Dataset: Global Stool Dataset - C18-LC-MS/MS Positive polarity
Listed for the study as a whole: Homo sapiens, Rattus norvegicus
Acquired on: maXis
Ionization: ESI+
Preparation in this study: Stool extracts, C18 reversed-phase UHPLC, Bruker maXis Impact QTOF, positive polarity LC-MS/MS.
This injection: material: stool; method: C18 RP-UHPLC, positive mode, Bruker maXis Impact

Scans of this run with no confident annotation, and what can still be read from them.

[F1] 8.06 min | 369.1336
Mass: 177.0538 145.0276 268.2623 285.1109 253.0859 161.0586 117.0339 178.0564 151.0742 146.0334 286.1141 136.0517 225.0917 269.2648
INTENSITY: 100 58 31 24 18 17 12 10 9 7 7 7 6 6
label: [C10H9O3+] [C9H5O2+] - [C17H17O4+ loss of C4H4O2] [C16H13O3+] [C10H9O2+] [C8H5O+] - [C9H11O2+] - - - [C15H13O2+] -
Annotation: Tentatively curcumin, COc1cc(C=CC(=O)CC(=O)C=Cc2ccc(O)c(OC)c2)ccc1O (C21H20O6, [M+H]+). Estimated probability 0.64.
Candidates for C21H20O6 [M+H]+, with the chance of each: curcumin, COc1cc(C=CC(=O)CC(=O)C=Cc2ccc(O)c(OC)c2)ccc1O (64%); none of these (36%)

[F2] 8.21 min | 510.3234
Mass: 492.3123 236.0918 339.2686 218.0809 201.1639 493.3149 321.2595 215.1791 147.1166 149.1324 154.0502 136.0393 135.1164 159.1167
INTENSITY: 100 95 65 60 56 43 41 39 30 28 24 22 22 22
label: [C31H42NO4+ loss of H2O] [C12H14NO4+] [C24H35O+] [C12H12NO3+] [C15H21+] - [C24H33+] [C16H23+] [C11H15+] [C11H17+] [C7H8NO3+] [C7H6NO2+] [C10H15+] [C12H15+]
Annotation: Ion formula probably C31H44NO5+. Estimated probability 0.70.

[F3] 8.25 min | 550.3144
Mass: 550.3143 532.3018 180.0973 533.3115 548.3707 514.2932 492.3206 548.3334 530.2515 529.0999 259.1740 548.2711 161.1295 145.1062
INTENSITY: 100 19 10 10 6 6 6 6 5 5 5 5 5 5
label: [precursor] [C31H43NNaO5+ loss of H2O] - - - - - - - - - - - -
Annotation: C31H45NNaO6+; most likely C31H45NO6 as [M+Na]+. No structure assigned. Class: Steroids and steroid derivatives. Another ion of the same compound would help confirm this. Estimated probability 0.81.

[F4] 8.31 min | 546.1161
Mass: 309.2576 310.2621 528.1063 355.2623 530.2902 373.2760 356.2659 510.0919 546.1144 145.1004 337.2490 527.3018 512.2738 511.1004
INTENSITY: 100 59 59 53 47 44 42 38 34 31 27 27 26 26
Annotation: Ion formula probably C27H20N3O10+. A better scan would help confirm this. Much of the strong signal is not assigned to this ion.

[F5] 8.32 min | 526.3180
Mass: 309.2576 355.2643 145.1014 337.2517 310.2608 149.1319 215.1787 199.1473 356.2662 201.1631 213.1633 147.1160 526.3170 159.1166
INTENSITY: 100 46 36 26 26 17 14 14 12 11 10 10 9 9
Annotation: Low-mass fragments fit 159.1166 C12H15+, 149.1319 C11H17+, 145.1014 C11H13+. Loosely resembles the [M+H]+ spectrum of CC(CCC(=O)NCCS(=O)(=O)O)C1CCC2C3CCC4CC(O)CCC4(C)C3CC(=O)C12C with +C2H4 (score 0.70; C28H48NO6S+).

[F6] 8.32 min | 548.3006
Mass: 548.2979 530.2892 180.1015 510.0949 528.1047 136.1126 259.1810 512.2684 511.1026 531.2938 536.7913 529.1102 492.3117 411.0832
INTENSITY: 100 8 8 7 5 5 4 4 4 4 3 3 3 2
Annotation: Neutral losses: H2O to 530.2892. Low-mass fragments fit 136.1126 C9H14N+.

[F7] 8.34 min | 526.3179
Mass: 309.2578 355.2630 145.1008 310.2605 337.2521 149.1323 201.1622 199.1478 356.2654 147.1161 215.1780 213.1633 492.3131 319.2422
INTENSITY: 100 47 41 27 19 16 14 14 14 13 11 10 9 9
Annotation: Low-mass fragments fit 149.1323 C11H17+, 147.1161 C11H15+, 145.1008 C11H13+. Tentative formulas, best first: C26H49NNaO6S+ (score 0.09, explains 100%). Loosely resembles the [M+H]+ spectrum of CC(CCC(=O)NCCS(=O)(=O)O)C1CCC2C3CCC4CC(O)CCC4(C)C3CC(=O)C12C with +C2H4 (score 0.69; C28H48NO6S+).

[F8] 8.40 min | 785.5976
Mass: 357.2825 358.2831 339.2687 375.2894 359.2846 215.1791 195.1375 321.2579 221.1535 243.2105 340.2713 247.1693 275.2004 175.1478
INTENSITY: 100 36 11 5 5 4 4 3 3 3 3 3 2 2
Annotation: Composition C48H81O8+; not identified further. Much of the strong signal is not assigned to this ion.

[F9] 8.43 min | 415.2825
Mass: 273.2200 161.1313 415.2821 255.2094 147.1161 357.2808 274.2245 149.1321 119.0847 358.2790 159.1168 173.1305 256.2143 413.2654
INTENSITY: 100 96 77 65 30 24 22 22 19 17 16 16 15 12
label: - [C12H17+] [precursor] - [C11H15+] [C24H37O2+ loss of H3NaO2] - [C11H17+] [C9H11+] - [C12H15+] - - -
Annotation: Tentatively ChenoDeoxyCholic acid, CC(CCC(=O)O)C1CCC2C3C(O)CC4CC(O)CCC4(C)C3CCC12C or a related isomer (C24H40O4, [M+Na]+). Estimated probability 0.52.
Candidates for C24H40O4 [M+Na]+, with the chance of each: Deoxycholic acid, CC(CCC(=O)O)C1CCC2C3CCC4CC(O)CCC4(C)C3CC(O)C12C (8%); CC(CCC(=O)O)C1CCC2C3CCC4CC(O)CCC4(C)C3C(O)CC12C (6%); Avideoxycholic acid, CC(CCC(=O)O)C1C(O)CC2C3CCC4CC(O)CCC4(C)C3CCC21C (4%); Isodeoxycholic acid, CC(CCC(=O)O)C1CCC2C3C(O)CC4CCCCC4(C)C3CC(O)C12C (4%); ChenoDeoxyCholic acid, CC(CCC(=O)O)C1CCC2C3C(O)CC4CC(O)CCC4(C)C3CCC12C (3%); none of these (75%)

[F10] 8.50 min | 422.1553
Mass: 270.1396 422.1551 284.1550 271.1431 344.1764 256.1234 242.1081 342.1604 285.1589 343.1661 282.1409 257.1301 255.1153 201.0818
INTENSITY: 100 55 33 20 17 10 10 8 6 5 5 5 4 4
label: [C16H17FN3+] [precursor] [C17H19FN3+] - [C19H23FN3O2+ loss of CH2O2S] [C15H15FN3+] [C14H13FN3+] - - [C19H23N2O4+ loss of CH2FNS] - - - [C12H10FN2+]
Annotation: Tentatively CC(C)c1nc(N(C)S(C)(=O)=O)nc(-c2ccc(F)cc2)c1C=CC1OCCO1 or a related isomer (C20H24FN3O4S, [M+H]+). Estimated probability 0.52.

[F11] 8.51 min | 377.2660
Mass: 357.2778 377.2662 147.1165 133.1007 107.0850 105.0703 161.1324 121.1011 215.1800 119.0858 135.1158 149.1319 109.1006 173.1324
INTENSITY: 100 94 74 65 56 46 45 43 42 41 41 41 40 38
label: - [precursor] [C11H15+] [C10H13+] [C8H11+] [C8H9+] [C12H17+] [C9H13+] [C16H23+] [C9H11+] [C10H15+] [C11H17+] [C8H13+] [C13H17+]
Annotation: Ion formula probably C23H37O4+. Estimated probability 0.79.

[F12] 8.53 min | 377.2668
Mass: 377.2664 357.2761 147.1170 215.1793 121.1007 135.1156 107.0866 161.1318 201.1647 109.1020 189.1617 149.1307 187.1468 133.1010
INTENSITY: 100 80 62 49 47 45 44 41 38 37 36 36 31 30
label: [precursor] - [C11H15+] [C16H23+] [C9H13+] [C10H15+] [C8H11+] [C12H17+] [C15H21+] [C8H13+] - - [C14H19+] [C10H13+]
Annotation: Ion formula probably C23H37O4+. Estimated probability 0.79.

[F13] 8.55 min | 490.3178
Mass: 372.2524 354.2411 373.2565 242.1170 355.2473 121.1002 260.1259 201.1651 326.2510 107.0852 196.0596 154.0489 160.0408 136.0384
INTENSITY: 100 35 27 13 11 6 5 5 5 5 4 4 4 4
label: [C23H34NO3+] [C23H32NO2+] - [C15H16NO2+] - [C9H13+] [C15H18NO3+] - - [C8H11+] [C9H10NO4+] - - -
Annotation: C28H44NO6+; most likely C28H43NO6 as [M+H]+. No structure assigned. Estimated probability 0.80.

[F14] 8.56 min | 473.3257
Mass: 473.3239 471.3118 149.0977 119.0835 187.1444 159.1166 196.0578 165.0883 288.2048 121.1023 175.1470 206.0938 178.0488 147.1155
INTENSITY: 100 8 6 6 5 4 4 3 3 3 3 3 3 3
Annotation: Composition C27H46NaO5+; not identified further. Another ion of the same compound would help confirm this.

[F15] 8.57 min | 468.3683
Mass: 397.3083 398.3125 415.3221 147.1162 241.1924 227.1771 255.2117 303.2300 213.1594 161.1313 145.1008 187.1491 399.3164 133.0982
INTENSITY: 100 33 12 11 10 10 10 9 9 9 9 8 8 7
label: [C27H41O2+ loss of H9NO3] - [C27H43O3+ loss of 2 H2O + NH3] [C11H15+] - [C17H23+] [C19H27+] - - [C12H17+] [C11H13+] [C14H19+] - -
Annotation: Likely trihydroxycholestanoic acid, CC(CCCC(C)C1CCC2C3C(O)CC4CC(O)CCC4(C)C3CC(O)C12C)C(=O)O (C27H46O5, [M+NH4]+). Estimated probability 0.75.
Candidates for C27H46O5 [M+NH4]+, with the chance of each: trihydroxycholestanoic acid, CC(CCCC(C)C1CCC2C3C(O)CC4CC(O)CCC4(C)C3CC(O)C12C)C(=O)O (75%); CC(CCCC(C)C1CC(O)C2C3C(O)CC4CC(O)CCC4(C)C3CCC12C)C(=O)O (3%); none of these (22%)

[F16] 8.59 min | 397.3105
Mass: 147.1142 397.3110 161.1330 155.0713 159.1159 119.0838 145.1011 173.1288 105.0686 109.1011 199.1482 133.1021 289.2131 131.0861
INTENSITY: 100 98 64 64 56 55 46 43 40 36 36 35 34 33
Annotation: Ion formula probably C27H41O2+.

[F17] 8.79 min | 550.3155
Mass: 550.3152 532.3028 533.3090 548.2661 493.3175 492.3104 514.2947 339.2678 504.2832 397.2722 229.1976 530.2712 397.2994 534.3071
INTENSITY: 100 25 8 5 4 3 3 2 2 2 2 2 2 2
label: [precursor] [C31H43NNaO5+ loss of H2O] - - - - - - - - - - - -
Annotation: C31H45NNaO6+; most likely C31H45NO6 as [M+Na]+. No structure assigned. Class: Steroids and steroid derivatives. A better scan would help confirm this. Estimated probability 0.89.
Candidates for C31H45NO6 [M+Na]+, with the chance of each: CC(CCC(=O)Nc1ccc(O)c(C(=O)O)c1)C1CCC2C3CCC4CC(O)CCC4(C)C3CC(O)C12C (in silico) (12%); CC(CCC(=O)Nc1ccc(O)c(C(=O)O)c1)C1CCC2C3C(O)CC4CC(O)CCC4(C)C3CCC12C (4%); none of these (84%)

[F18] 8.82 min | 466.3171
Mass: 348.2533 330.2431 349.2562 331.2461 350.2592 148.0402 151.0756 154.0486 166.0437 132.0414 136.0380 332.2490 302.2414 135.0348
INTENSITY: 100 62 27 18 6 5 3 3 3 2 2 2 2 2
label: [C21H34NO3+] [C21H32NO2+] - - - [C8H6NO2+] - - - - - - - -
Annotation: C26H44NO6+; most likely C26H43NO6 as [M+H]+. No structure assigned. Class: Benzene and substituted derivatives. Estimated probability 0.78.

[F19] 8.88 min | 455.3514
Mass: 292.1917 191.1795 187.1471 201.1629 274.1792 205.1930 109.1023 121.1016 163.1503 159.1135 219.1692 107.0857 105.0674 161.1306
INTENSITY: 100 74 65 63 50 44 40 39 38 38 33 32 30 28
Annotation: C30H47O3+; most likely C30H46O3 as [M+H]+. No structure assigned. Much of the strong signal is not assigned to this ion.

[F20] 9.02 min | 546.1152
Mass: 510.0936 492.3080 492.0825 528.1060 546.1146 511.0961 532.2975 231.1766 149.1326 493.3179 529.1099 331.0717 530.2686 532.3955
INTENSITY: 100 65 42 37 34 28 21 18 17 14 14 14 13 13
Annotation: Ion formula probably C27H20N3O10+. A better scan would help confirm this.

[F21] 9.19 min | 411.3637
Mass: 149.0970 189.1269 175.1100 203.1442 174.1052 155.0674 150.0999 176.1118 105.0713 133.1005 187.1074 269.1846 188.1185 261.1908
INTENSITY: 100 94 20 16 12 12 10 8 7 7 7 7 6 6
label: [C10H13O+] [C13H17O+] [C12H15O+] [C14H19O+] - - - - - [C10H13+] - - - -
Annotation: Ion formula probably C29H47O+. A better scan would help confirm this. Estimated probability 0.75.
Candidates for C29H46O [M+H]+, with the chance of each: Stigmasta-4,6-dien-3-one, CCC(CCC(C)C1CCC2C3C=CC4=CC(=O)CCC4(C)C3CCC12C)C(C)C (9%); CC(C)=CCCC(C)CCCC(C)=CCCC1(C)CCc2cc(C)c(C)c(C)c2O1 (7%); none of these (84%)

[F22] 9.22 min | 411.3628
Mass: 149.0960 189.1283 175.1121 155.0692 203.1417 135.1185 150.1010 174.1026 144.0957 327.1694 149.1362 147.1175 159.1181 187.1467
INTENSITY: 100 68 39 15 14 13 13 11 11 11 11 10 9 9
label: [C10H13O+] [C13H17O+] [C12H15O+] - [C14H19O+] - - - - - - [C11H15+] - [C14H19+]
Annotation: Ion formula probably C29H47O+. Estimated probability 0.79.
Candidates for C29H46O [M+H]+, with the chance of each: Stigmasta-4,6-dien-3-one, CCC(CCC(C)C1CCC2C3C=CC4=CC(=O)CCC4(C)C3CCC12C)C(C)C (14%); CCC1=CC2=CC(=O)CCC2(C)C2CCC3(C)C(C(C)CCCC(C)C)CCC3C12 (6%); C=C1C(=O)CC2CCC3(C)C4CCC5(C)C(C(C)CCCC(C)C)CCC5C4CC123 (5%); CC(C)=CCCC(C)CCCC(C)=CCCC1(C)CCc2cc(C)c(C)c(C)c2O1 (4%); none of these (71%)

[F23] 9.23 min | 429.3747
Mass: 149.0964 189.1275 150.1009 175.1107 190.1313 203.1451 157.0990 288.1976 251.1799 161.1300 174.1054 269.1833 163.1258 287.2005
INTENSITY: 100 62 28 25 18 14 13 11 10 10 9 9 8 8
label: [C10H13O+] [C13H17O+] - [C12H15O+] - - - - - - - - - [C19H27O2+]
Annotation: Ion formula probably C29H49O2+. A better scan would help confirm this. Estimated probability 0.86.

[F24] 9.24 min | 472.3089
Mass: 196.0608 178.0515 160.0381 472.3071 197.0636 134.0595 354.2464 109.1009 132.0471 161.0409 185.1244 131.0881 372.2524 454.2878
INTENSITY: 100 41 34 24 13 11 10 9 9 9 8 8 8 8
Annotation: Tentative formulas, best first: C25H46NO5S+ (score 0.53, explains 81%). If C25H46NO5S+: main product ions: 372.2524 C23H34NO3+, 354.2464 C20H36NO2S+, 196.0608 C9H10NO4+, 178.0515 C6H12NO3S+, 160.0381 C9H6NO2+, 134.0595 C8H8NO+, 132.0471 C5H10NOS+, 131.0881 C7H15S+, 109.1009 C8H13+.

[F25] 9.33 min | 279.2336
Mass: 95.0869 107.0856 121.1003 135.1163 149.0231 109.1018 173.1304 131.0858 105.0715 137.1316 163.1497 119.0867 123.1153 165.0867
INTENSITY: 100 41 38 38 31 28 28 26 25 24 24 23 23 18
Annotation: Ion formula probably C18H31O2+.

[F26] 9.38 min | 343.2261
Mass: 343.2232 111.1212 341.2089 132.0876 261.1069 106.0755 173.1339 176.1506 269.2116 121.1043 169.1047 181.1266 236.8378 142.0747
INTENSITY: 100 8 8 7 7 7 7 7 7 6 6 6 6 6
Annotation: Ion formula probably C22H31O3+.

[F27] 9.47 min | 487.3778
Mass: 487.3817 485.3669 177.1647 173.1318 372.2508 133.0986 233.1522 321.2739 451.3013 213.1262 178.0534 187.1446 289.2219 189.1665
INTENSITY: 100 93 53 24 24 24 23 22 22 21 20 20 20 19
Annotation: Unassigned.

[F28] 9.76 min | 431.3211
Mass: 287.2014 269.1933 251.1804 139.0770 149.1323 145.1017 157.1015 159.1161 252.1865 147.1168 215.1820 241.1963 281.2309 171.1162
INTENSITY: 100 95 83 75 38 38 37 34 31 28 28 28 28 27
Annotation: Low-mass fragments fit 171.1162 C13H15+, 159.1161 C12H15+, 157.1015 C12H13+, 149.1323 C11H17+, 147.1168 C11H15+, 145.1017 C11H13+.

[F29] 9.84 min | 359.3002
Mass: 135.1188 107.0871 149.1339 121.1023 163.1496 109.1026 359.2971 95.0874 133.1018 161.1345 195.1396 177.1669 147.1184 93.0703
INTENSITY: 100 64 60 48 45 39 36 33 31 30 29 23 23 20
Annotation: Low-mass fragments fit 133.1018 C10H13+, 93.0703 C7H9+.
